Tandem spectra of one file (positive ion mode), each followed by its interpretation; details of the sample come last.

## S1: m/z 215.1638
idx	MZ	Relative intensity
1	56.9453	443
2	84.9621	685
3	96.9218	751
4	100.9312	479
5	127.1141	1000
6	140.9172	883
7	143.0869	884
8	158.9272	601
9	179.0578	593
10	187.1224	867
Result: Tentative composition C12H23O3+. A better scan would help confirm this. Some main peaks are unassigned, so the spectrum may be mixed. It comes off at 26.8 min.

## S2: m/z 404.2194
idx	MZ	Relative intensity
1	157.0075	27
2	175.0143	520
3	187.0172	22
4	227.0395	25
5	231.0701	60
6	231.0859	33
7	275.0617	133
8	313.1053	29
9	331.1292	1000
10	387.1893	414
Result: Reads as metal adduct ion. It comes off at 26.9 min.

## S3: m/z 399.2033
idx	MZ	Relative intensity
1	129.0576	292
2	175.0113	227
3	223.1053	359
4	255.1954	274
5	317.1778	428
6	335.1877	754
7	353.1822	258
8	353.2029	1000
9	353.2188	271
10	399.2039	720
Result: Precursor loses CH2O2 + H2O to 335.1877. Formula: undetermined. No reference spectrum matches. It comes off at 27.0 min.

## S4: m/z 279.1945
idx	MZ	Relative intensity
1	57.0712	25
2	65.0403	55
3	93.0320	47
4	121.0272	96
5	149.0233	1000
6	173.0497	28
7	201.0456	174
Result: Ranked ion formulas (unconfirmed): C17H27O3+ (score 0.12, explains 35%). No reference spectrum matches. It comes off at 27.1 min.

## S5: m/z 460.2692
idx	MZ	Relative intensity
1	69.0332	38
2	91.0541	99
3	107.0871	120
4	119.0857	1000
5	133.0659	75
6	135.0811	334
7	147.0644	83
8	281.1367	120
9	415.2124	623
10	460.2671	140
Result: Precursor loses C2H7N to 415.2124. Low-mass fragments fit 135.0811 C9H11O+, 119.0857 C9H11+, 91.0541 C7H7+. Formula: undetermined. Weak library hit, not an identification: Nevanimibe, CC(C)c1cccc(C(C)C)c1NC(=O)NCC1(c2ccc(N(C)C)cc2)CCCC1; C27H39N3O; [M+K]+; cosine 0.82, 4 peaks. It comes off at 27.1 min.

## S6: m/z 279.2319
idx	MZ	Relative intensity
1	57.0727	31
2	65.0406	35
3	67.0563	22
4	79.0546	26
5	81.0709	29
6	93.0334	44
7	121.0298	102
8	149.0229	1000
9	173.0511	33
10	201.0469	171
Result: Tentative composition C18H31O2+. This ion alone may not settle the call. Some main peaks are unassigned, so the spectrum may be mixed. It comes off at 27.1 min.

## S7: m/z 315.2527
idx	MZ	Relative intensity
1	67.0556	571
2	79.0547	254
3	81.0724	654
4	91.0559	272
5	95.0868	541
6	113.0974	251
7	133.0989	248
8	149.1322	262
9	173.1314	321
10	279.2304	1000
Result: Tentative composition C18H35O4+. This ion alone may not settle the call. It comes off at 27.1 min.

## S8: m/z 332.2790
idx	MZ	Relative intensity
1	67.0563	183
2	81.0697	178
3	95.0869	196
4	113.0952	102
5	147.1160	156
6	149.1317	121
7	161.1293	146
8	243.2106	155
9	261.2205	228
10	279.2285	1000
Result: Tentative composition C18H38NO4+. A better scan would help confirm this. Some main peaks are unassigned, so the spectrum may be mixed. It comes off at 27.1 min.

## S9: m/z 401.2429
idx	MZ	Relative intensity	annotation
1	143.0844	95
2	172.0906	45
3	172.1116	96	C12H14N+
4	188.1046	57
5	200.1059	63	C13H14NO+
6	214.1522	37
7	242.1541	1000	C16H20NO+
8	256.1696	168	C17H22NO+
9	270.1417	176	C21H18+•
10	284.1706	37
Result: Tentative composition C23H33N2O4+. It comes off at 27.2 min.

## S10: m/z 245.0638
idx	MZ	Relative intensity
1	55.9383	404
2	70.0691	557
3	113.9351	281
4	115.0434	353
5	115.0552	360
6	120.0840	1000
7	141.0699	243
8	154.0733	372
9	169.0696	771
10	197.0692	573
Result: Low-mass fragments fit 141.0699 C11H9+, 115.0552 C9H7+. Formula: undetermined. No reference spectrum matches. It comes off at 27.2 min.

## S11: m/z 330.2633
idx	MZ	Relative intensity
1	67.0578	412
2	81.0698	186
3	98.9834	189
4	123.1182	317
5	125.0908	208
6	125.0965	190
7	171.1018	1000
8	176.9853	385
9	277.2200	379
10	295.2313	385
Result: Ion formula C18H36NO4+; adduct and structure open. It comes off at 27.3 min.

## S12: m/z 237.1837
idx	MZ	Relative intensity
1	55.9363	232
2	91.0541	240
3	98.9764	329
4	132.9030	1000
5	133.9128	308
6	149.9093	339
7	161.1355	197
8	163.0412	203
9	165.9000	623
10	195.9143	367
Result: Tentative composition C15H25O2+. Some main peaks are unassigned, so the spectrum may be mixed. It comes off at 27.4 min.

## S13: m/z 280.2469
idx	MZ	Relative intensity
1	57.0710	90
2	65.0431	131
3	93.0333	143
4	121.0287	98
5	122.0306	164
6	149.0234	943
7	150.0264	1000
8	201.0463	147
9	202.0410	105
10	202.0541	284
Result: Tentative composition C14H34NO4+. Some main peaks are unassigned, so the spectrum may be mixed. It comes off at 27.5 min.

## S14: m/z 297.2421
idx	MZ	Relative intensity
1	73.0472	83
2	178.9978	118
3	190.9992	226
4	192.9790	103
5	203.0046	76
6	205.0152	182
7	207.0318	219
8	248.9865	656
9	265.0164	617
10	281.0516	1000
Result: Reads as siloxane background ion. It comes off at 27.5 min.

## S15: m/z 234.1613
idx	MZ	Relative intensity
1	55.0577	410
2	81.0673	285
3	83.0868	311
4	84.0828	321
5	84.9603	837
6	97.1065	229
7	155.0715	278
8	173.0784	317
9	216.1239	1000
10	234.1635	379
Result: Formula: undetermined. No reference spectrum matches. It comes off at 27.6 min.

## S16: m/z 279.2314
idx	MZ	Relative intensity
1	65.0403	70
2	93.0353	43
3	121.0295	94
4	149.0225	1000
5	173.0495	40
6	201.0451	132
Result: Tentative composition C18H31O2+. May be an in-source fragment. Some main peaks are unassigned, so the spectrum may be mixed. It comes off at 27.6 min.

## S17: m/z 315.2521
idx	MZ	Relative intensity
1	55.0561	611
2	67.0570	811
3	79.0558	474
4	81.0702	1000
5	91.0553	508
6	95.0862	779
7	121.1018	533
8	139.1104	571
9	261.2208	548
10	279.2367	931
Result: Ion formula C18H35O4+; adduct and structure open. A better scan would help confirm this. Some main peaks are unassigned, so the spectrum may be mixed. It comes off at 27.6 min.

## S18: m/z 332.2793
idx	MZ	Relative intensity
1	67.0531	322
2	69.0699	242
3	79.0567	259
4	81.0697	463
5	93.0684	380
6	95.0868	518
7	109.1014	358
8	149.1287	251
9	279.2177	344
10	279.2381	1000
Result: Tentative composition C18H38NO4+. A better scan would help confirm this. It comes off at 27.6 min.

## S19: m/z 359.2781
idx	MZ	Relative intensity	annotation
1	67.0557	127
2	81.0713	180
3	95.0863	160	C7H11+
4	109.0992	76
5	123.1175	76	C9H15+
6	135.1184	108
7	161.1311	73
8	261.2232	339	C18H29O+ (C2H10O4 lost)
9	279.2317	1000	C18H31O2+ (C2H8O3 lost)
10	297.2448	86
Result: Tentative composition C20H39O5+. It comes off at 27.6 min.

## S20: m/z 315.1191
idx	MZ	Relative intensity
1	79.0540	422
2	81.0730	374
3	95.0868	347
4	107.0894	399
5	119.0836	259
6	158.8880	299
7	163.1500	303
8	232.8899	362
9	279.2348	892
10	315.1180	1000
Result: Low-mass fragments fit 79.0540 C6H7+. Formula: undetermined. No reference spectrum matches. It comes off at 27.7 min.

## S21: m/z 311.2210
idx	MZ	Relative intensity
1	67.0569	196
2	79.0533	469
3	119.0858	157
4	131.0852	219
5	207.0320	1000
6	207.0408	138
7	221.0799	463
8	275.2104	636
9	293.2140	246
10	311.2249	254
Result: Tentative composition C18H31O4+. The call may need more than this one scan. Some main peaks are unassigned, so the spectrum may be mixed. It comes off at 27.8 min.

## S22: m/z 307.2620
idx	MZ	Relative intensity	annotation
1	55.0215	42
2	57.0753	129
3	71.0864	74	C5H11+
4	82.9897	376
5	98.9747	264
6	111.0803	1000	C7H11O+
7	140.9192	135
Result: Ion formula C20H35O2+; adduct and structure open. A better scan would help confirm this. It comes off at 28.1 min.

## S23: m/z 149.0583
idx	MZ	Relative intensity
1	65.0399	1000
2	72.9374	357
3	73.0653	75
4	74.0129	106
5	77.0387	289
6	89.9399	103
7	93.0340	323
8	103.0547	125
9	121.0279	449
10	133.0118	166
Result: Tentative composition C9H9O2+. It comes off at 28.1 min.

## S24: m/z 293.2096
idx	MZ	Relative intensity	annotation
1	81.0698	189	C6H9+
2	91.0537	1000	C7H7+
3	93.0345	404	C6H5O+
4	95.0852	153	C7H11+
5	183.0359	142
Result: Tentative composition C18H29O3+. It comes off at 28.3 min.

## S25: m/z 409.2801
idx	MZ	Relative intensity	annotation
1	57.0751	118
2	150.0203	44
3	207.1167	130	C16H15+
4	224.1365	72
5	234.1096	55
6	308.1948	918
7	374.2416	500	C21H32N3O3+ (H2O + NH3 lost)
8	374.2617	93
9	392.2528	1000	C21H34N3O4+ (NH3 lost)
10	409.2770	49	C21H37N4O4+ (precursor)
Result: Tentative composition C21H37N4O4+. It comes off at 28.4 min.
Chance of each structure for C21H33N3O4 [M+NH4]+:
- CC(C)(C)C(=O)Nc1cc(NC(=O)C(C)(C)C)c(O)c(NC(=O)C(C)(C)C)c1 (in silico): 17%
- other: 83%

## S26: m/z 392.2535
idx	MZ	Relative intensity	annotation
1	57.0740	74
2	122.0267	63
3	149.0232	1000	C8H5O3+
4	150.0271	479
5	207.1124	46	C11H15N2O2+
6	224.1459	110
7	308.1982	218	C16H26N3O3+ (C5H8O lost)
8	351.1792	147
9	374.2358	138
10	374.2518	108
Result: C21H34N3O4+; most likely C21H33N3O4 as [M+H]+. No structure assigned. A better scan would help confirm this. It comes off at 28.4 min.
Chance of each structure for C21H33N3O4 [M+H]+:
- CC(C)(C)C(=O)Nc1cc(NC(=O)C(C)(C)C)c(O)c(NC(=O)C(C)(C)C)c1 (in silico): 14%
- other: 86%

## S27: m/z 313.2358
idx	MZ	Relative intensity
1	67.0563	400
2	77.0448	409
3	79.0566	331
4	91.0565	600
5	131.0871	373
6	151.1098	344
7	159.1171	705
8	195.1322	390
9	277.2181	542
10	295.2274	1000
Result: C18H33O4+; most likely C18H32O4 as [M+H]+. No structure assigned. Some main peaks are unassigned, so the spectrum may be mixed. It comes off at 28.4 min.

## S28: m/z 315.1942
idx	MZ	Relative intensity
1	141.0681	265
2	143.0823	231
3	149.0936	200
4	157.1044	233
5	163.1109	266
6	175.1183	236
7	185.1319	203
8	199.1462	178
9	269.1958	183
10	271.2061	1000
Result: C20H27O3+; most likely C20H26O3 as [M+H]+. No structure assigned. It comes off at 28.7 min.

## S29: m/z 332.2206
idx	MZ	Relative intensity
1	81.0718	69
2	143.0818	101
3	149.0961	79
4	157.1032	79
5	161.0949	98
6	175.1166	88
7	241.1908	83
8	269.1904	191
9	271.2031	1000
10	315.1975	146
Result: Tentative composition C20H30NO3+. This ion alone may not settle the call. It comes off at 28.7 min.

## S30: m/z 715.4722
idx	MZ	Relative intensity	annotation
1	227.1678	52	C16H21N+•
2	281.2265	77	C21H29+
3	489.2961	204	C27H41N2O6+
4	557.3604	81
5	572.3539	28
6	602.3869	113	C36H50N4O4+•
7	687.4893	60
8	715.4749	1000	C38H63N6O7+ (precursor)
Result: Tentatively Thermoactinoamide A, CCC(C)C1NC(=O)C(CC(C)C)NC(=O)C(CC(C)C)NC(=O)C(CC(C)C)NC(=O)C(C(C)C)NC(=O)C(Cc2ccc(O)cc2)NC1=O or a related isomer (C38H62N6O7, [M+H]+). It comes off at 28.7 min.
Chance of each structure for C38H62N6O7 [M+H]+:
- Thermoactinoamide A, CCC(C)C1NC(=O)C(CC(C)C)NC(=O)C(CC(C)C)NC(=O)C(CC(C)C)NC(=O)C(C(C)C)NC(=O)C(Cc2ccc(O)cc2)NC1=O: 51%
- other: 49%

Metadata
Source given for the study: vinegar
Mass spectrometer: Agilent 5977B,  TripleTOF5600
Run details: material: commercial vinegar
Data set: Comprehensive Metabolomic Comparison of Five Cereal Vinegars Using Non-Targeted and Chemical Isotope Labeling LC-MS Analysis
